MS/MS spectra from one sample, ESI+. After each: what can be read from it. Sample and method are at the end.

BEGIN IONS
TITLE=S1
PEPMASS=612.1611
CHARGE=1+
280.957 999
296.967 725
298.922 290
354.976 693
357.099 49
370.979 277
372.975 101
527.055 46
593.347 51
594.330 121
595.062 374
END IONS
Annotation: Reads as siloxane background ion. This scan alone may not settle the call. (p = 0.93). Retention 840 s.

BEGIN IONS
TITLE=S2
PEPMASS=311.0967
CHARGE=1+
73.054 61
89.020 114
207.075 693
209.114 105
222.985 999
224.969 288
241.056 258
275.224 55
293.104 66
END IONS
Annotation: Reads as siloxane background ion. This scan alone may not settle the call. (p = 0.93). Retention 858 s.

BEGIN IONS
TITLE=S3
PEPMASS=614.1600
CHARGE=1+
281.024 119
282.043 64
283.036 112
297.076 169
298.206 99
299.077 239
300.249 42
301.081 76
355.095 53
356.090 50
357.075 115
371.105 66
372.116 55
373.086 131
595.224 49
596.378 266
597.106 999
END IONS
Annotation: Reads as siloxane background ion. This scan alone may not settle the call. (p = 0.93). Retention 848 s.

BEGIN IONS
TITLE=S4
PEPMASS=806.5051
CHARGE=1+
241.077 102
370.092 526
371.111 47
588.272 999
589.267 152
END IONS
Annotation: Best ion formula, uncertain: C48H69N3NaO6+. This scan alone may not settle the call. Some main peaks are unassigned, so the spectrum may be mixed. Retention 852 s.

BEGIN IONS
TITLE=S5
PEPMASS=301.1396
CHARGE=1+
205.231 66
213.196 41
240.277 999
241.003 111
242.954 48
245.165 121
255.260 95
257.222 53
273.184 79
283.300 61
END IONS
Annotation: Best ion formula, uncertain: C16H22NaO4+. This scan alone may not settle the call. Retention 838 s.

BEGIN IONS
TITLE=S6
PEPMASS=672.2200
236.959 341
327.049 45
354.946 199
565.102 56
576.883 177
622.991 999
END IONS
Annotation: Reads as siloxane background ion. This scan alone may not settle the call. (p = 0.93). Retention 839 s.

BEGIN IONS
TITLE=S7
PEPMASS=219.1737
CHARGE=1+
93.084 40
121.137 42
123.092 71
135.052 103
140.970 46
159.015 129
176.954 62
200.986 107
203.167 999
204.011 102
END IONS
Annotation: Best ion formula, uncertain: C15H23O+. This scan alone may not settle the call. Some main peaks are unassigned, so the spectrum may be mixed. Retention 845 s.

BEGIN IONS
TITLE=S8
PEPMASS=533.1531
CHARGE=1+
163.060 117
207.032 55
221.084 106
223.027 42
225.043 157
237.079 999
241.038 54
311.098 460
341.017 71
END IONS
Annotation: Ranked ion formulas (unconfirmed): C20H29N4O11S+ (score 0.25, explains 100%). Retention 854 s.

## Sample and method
Source: Homo sapiens
Acquired on: LTQ Velos ETD
Sample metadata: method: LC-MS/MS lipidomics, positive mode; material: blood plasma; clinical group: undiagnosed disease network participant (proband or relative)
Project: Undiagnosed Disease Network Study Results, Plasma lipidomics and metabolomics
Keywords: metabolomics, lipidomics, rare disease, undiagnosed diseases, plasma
